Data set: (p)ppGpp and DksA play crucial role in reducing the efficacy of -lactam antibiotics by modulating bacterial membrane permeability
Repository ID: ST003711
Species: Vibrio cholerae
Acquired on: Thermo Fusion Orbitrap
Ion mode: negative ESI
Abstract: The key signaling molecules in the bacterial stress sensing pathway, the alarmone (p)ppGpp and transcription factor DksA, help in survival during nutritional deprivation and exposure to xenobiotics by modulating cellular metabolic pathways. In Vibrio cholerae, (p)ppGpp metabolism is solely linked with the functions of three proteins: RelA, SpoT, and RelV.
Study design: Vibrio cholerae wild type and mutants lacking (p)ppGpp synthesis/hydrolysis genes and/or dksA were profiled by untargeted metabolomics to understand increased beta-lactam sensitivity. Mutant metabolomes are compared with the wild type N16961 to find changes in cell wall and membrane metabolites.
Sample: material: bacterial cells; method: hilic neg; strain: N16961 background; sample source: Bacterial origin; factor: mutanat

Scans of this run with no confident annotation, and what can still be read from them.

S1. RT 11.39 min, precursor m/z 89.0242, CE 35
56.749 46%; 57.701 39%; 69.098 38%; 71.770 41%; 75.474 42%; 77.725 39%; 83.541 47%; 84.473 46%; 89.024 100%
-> Ion formula probably C3H5O3-. This scan alone may not settle the call. Much of the strong signal is not assigned to this ion.

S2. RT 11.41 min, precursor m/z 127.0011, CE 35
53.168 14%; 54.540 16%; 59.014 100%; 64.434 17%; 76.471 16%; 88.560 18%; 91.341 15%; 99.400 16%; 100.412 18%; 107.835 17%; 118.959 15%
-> Ion formula C3H4NaO4-; adduct and structure open. Another ion of the same compound would help confirm this. Much of the strong signal is not assigned to this ion.

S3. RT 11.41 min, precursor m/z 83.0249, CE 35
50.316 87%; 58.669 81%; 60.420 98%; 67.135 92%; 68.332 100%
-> Ion formula C3H3N2O-; adduct and structure open. This scan alone may not settle the call. Much of the strong signal is not assigned to this ion.

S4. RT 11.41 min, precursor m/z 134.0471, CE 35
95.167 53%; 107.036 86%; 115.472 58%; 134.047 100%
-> Ion formula C5H4N5-; adduct and structure open. This scan alone may not settle the call.

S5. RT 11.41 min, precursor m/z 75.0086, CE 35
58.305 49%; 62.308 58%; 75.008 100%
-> Ion formula C2H3O3-; adduct and structure open. May be an in-source fragment. Much of the strong signal is not assigned to this ion.

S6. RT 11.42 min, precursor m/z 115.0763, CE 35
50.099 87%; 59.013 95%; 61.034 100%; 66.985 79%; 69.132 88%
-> Ion formula probably C6H11O2-. Much of the strong signal is not assigned to this ion. The spectrum may be mixed.

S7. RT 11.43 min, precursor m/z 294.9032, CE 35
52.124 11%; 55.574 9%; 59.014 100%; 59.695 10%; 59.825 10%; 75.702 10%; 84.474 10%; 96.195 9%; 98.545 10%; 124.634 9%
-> Reads as salt cluster ion (C4H6O8ClK2-). This scan alone may not settle the call.

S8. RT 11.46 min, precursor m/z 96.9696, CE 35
52.951 8%; 59.084 7%; 60.993 77% CHO3- loss of HCl; 78.959 100% CClO2- loss of H2O; 92.042 7%
-> CH2ClO3-; most likely CH3ClO3 as [M-H]-. No structure assigned. This scan alone may not settle the call.
Possible structures (probability): chloromethanetriol, OC(O)(O)Cl as [M-H]-, p=0.28; Carbonic acid, O=C(O)O as [M+Cl]-, p=0.04; none of these, p=0.68

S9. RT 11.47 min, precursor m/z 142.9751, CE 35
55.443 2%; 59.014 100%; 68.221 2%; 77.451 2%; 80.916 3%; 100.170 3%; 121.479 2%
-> Ion formula probably C2H4ClO5-. Another ion of the same compound would help confirm this. The spectrum may be mixed.

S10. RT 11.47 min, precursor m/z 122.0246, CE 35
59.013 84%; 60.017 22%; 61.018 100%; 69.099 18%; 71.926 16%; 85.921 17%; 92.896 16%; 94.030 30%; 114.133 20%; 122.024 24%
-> C6H4NO2-; most likely C6H5NO2 as [M-H]-. No structure assigned.

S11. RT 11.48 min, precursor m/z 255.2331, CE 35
59.014 100% C2H3O2-; 60.017 3%; 62.079 3%; 98.040 3%; 156.990 5%; 158.059 3%; 184.906 3%; 195.187 2%; 255.233 100% C16H31O2- precursor
-> Ion formula C16H31O2-; adduct and structure open. This scan alone may not settle the call.
Possible structures for C16H32O2 [M-H]- (probability): Tetradecyl acetate, CCCCCCCCCCCCCCOC(C)=O, p=0.17; tetradecan-2-yl acetate, CCCCCCCCCCCCC(C)OC(C)=O, p=0.03; none of these, p=0.80

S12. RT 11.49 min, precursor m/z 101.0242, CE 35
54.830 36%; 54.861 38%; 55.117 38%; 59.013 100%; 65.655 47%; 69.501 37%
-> Ion formula C4H5O3-; adduct and structure open. This scan alone may not settle the call. Much of the strong signal is not assigned to this ion.

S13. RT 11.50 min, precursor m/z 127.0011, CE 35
59.014 100% C2H3O2- loss of CHNaO2; 64.010 25%; 100.064 21%; 100.878 23%
-> C3H4NaO4-; most likely C3H6O4 as [M+Na-2H]-. No structure assigned. Another ion of the same compound would help confirm this.

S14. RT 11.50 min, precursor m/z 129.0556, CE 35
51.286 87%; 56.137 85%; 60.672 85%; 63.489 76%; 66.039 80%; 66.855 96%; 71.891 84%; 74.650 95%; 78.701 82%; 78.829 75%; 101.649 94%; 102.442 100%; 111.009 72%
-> Ion formula probably C6H9O3-. This scan alone may not settle the call. Much of the strong signal is not assigned to this ion.

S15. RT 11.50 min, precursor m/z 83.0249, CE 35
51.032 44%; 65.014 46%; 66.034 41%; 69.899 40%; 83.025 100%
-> Ion formula C3H3N2O-; adduct and structure open. This scan alone may not settle the call.

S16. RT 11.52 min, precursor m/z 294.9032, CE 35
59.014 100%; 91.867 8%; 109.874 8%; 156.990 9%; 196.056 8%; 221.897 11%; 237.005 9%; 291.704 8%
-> Reads as salt cluster ion (C4H6O8ClK2-). This scan alone may not settle the call.

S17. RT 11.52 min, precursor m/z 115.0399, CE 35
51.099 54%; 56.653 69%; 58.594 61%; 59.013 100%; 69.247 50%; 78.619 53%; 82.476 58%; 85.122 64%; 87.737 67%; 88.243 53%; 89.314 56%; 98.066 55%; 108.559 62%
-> Ion formula probably C5H7O3-. Much of the strong signal is not assigned to this ion. The spectrum may be mixed.

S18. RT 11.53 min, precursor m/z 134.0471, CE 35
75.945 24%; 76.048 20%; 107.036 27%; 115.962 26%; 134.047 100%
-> Ion formula C5H4N5-; adduct and structure open.

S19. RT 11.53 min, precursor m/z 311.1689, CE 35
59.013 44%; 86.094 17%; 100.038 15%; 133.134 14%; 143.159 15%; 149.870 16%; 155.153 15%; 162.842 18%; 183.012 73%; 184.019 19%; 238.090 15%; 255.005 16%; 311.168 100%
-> Ion formula C17H27O3S-; adduct and structure open. This scan alone may not settle the call. The spectrum may be mixed.

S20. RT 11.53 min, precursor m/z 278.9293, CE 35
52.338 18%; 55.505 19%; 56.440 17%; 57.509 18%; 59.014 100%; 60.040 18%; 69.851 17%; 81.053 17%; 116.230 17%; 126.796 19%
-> Reads as salt cluster ion (C4H6O8ClNaK-). This scan alone may not settle the call.

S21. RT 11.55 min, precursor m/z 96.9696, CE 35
52.539 8%; 60.993 100% CHO3- loss of HCl; 71.663 8%; 75.695 8%; 78.959 96% CClO2- loss of H2O; 81.218 8%; 91.810 9%; 93.744 9%
-> Ion formula probably CH2ClO3-. This scan alone may not settle the call.
Possible structures (probability): chloromethanetriol, OC(O)(O)Cl as [M-H]-, p=0.19; Carbonic acid, O=C(O)O as [M+Cl]-, p=0.05; none of these, p=0.76

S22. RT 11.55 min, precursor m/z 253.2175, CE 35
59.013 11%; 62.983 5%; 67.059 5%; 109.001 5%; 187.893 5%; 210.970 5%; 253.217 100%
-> Ion formula C16H29O2-; adduct and structure open.

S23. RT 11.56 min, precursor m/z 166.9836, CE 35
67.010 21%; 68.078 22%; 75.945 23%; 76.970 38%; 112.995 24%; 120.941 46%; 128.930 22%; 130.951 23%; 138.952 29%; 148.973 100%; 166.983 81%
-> Reads as inorganic or metal-containing ion.

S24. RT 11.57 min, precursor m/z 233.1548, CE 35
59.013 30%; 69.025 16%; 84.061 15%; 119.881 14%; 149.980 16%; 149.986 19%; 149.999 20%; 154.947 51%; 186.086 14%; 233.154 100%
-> Ion formula probably C15H21O2-. This scan alone may not settle the call. Much of the strong signal is not assigned to this ion.

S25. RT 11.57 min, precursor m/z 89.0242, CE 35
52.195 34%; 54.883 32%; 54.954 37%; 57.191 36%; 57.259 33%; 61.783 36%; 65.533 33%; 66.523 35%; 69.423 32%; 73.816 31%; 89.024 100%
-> Ion formula C3H5O3-; adduct and structure open. May be an in-source fragment. Much of the strong signal is not assigned to this ion.

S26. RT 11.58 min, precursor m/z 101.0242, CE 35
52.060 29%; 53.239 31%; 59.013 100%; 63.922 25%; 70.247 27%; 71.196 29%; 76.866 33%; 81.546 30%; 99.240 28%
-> Ion formula probably C4H5O3-. Much of the strong signal is not assigned to this ion.

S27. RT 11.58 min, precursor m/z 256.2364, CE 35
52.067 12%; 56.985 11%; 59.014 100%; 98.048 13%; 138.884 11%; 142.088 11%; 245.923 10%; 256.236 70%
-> C16H31O2-; most likely C16H32O2 as [M-H]-. No structure assigned. What was isolated is the M+1 isotope of that ion.

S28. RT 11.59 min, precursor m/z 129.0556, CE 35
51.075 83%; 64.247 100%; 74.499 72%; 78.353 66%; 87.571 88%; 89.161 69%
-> Ion formula probably C6H9O3-. This scan alone may not settle the call. Much of the strong signal is not assigned to this ion.

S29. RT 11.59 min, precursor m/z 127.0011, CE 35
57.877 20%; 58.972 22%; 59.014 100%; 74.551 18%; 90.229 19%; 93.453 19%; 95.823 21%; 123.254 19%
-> Ion formula C3H4NaO4-; adduct and structure open. Another ion of the same compound would help confirm this. Much of the strong signal is not assigned to this ion.
